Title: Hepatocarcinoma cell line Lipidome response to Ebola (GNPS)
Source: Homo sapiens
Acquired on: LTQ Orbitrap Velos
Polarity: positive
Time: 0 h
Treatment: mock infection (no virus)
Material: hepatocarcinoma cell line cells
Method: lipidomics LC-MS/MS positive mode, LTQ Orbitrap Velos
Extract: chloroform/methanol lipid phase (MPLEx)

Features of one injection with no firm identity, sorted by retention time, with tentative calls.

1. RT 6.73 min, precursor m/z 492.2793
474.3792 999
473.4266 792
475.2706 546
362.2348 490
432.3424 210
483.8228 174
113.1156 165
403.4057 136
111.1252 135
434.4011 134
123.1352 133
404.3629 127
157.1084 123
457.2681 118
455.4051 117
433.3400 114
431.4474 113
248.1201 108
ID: The ion is C23H42NO10+. A better scan would help confirm this. Much of the strong signal is not assigned to this ion.

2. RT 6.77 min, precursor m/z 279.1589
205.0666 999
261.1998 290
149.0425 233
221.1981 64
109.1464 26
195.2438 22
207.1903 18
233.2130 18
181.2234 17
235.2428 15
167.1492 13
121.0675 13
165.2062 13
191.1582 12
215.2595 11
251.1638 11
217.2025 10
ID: The ion is C16H23O4+. A better scan would help confirm this. Much of the strong signal is not assigned to this ion.

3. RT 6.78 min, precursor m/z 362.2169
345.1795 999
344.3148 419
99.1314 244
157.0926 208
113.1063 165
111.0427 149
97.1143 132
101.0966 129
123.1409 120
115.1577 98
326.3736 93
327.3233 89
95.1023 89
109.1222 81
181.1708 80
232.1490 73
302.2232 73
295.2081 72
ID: The ion is C17H32NO7+. A better scan would help confirm this.

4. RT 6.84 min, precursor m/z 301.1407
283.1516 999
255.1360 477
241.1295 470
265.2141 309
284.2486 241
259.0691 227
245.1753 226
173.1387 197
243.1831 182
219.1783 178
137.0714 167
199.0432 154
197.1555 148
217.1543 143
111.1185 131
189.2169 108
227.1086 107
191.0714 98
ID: Best ion formula, uncertain: C16H22NaO4+. Much of the strong signal is not assigned to this ion.

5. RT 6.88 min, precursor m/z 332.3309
332.3320 999 C23H42N+ (precursor)
119.0857 756 C9H11+
212.2379 326 C14H30N+ (C9H12 lost)
214.2537 14
117.0701 8
ID: Likely dodecyl-[(4-ethylphenyl)methyl]-dimethylazanium, CCCCCCCCCCCC[N+](C)(C)Cc1ccc(CC)cc1 or a close isomer (C23H42N, [M]+). Confidence 0.72.
Ranked candidates for C23H42N [M]+: dodecyl-[(4-ethylphenyl)methyl]-dimethylazanium, CCCCCCCCCCCC[N+](C)(C)Cc1ccc(CC)cc1: 72%; none of these: 28%

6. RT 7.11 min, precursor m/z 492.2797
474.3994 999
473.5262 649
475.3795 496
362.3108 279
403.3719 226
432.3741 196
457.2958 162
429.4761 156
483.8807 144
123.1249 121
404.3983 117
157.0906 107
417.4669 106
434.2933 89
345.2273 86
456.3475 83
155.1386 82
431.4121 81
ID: The ion is C23H42NO10+. A better scan would help confirm this. Much of the strong signal is not assigned to this ion.

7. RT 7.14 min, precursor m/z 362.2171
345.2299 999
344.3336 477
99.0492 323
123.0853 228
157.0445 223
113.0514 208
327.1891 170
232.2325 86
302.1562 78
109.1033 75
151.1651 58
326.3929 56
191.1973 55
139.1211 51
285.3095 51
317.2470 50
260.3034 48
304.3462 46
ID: The ion is C17H32NO7+. A better scan would help confirm this. Much of the strong signal is not assigned to this ion.

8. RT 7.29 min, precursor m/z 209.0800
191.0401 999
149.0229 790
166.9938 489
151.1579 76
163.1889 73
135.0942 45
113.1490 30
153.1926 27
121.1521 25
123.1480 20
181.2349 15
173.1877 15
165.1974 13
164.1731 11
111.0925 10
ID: Best ion formula, uncertain: C11H13O4+. A better scan would help confirm this. Much of the strong signal is not assigned to this ion.
